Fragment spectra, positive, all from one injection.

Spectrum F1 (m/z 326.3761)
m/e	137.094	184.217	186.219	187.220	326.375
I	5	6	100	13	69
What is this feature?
Tentatively Didecyl-dimethylammonium, CCCCCCCCCC[N+](C)(C)CCCCCCCCCC or a related isomer (C22H48N, [M]+). Much of the strong signal is not assigned to this ion. RT 12.2 min.

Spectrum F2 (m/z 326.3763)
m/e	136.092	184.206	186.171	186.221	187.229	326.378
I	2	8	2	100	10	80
annotation	-	C12H26N+ loss of C10H22	-	C12H28N+ loss of C10H20	-	C22H48N+ precursor
Best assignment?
Tentatively Didecyl-dimethylammonium, CCCCCCCCCC[N+](C)(C)CCCCCCCCCC or a related isomer (C22H48N, [M]+). Class: Organonitrogen compounds. Estimated probability 0.51. RT 11.7 min.
Chance of each structure for C22H48N [M]+: 0.51 Didecyl-dimethylammonium, CCCCCCCCCC[N+](C)(C)CCCCCCCCCC; 0.49 none of these

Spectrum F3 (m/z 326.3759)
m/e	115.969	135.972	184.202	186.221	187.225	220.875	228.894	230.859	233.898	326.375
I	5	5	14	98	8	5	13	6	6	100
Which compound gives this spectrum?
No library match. Candidate ion formulas, none certain: C22H48N+ (score 0.08, explains 26%). RT 13.3 min.

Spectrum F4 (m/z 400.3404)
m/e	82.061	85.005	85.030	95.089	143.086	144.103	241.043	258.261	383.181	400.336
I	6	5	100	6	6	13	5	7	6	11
annotation	-	-	C4H5O2+	-	C11H11+	C7H14NO2+	-	-	-	-
What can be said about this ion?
The ion is C23H46NO4+. Class: Fatty Acyls. This scan alone may not settle the call. Estimated probability 0.98. RT 9.5 min.

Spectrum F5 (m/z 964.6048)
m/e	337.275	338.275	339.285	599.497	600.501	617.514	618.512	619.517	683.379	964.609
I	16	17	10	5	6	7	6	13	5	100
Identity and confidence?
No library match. Formula: undetermined. RT 10.1 min.

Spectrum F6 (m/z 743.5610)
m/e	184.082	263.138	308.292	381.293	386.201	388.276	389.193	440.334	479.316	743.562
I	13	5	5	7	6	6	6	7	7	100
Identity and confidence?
Ion formula probably C42H80O8P+. This scan alone may not settle the call. RT 8.4 min.

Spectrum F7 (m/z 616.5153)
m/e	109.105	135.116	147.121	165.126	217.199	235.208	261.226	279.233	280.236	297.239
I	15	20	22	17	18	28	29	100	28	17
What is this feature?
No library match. Formula: undetermined. RT 8.4 min.

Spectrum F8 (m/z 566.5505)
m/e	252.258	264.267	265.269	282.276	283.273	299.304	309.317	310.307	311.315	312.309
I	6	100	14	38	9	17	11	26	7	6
annotation	-	C18H34N+	-	-	-	-	C21H41O+	-	-	-
What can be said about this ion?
Probably Cer 36:1;O2, C36H71NO3, as [M+H]+. This scan alone may not settle the call. Estimated probability 0.70. RT 10.0 min.

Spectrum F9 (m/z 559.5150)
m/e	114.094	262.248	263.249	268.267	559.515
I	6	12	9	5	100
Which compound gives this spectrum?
The ion is C34H68N2NaO2+. Another ion of the same compound would help confirm this. RT 10.4 min.

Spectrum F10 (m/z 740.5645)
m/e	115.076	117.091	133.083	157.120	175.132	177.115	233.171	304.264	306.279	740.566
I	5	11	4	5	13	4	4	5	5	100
annotation	C6H11O2+	C6H13O2+	-	-	C9H19O3+	-	-	-	-	C40H79NNaO9+ precursor
What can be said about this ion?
Probably HexCer 34:0;O3, C40H79NO9, as [M+Na]+. Another ion of the same compound would help confirm this. Estimated probability 0.83. RT 10.1 min.

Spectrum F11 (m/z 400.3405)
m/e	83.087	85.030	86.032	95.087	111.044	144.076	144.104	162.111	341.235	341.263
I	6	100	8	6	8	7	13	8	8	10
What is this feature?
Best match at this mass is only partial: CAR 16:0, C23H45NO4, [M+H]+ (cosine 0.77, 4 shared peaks). Candidate ion formulas, none certain: C23H46NO4+ (score 0.45, explains 54%). Fragments with one fitting formula: 144.104 C7H14NO2+, 144.076 C5H10N3O2+, 95.087 C7H11+, 85.030 C4H5O2+, 83.087 C6H11+. RT 10.5 min.

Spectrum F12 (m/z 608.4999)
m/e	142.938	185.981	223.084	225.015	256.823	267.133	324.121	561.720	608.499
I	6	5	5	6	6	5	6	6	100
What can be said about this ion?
The ion is C38H67NNaO3+. Another ion of the same compound would help confirm this. RT 10.8 min.

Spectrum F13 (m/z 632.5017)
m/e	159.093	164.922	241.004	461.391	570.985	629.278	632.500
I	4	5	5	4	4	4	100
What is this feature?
The ion is C40H67NNaO3+. Another ion of the same compound would help confirm this. RT 10.6 min.

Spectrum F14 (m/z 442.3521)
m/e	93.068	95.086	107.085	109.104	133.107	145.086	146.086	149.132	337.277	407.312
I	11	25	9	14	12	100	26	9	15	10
annotation	-	C7H11+	C8H11+	-	-	C7H13O3+	-	C11H17+	C21H37O3+ loss of C4H11NO2	-
Identity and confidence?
Ion formula probably C25H48NO5+. RT 8.9 min.

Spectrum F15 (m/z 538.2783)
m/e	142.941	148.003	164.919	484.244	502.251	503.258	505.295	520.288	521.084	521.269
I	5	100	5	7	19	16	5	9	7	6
annotation	C2NaO4S+	-	-	-	-	-	-	-	-	-
Annotation?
Ion formula probably C26H45NNaO7S+. Estimated probability 0.82. RT 13.2 min.

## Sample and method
Organism: Mus musculus
Acquired on: maXis
Sample: material: jejunum; method: C18 reverse phase, ESI positive, maXis Impact HD; extract: methanol-water (7:3); treatment: gavage of Taurocholic acid; health: healthy; background: antibiotic treated (ampicillin, vancomycin, neomycin, metronidazole)
Title: Antibiotic Mice All Tissue
MassIVE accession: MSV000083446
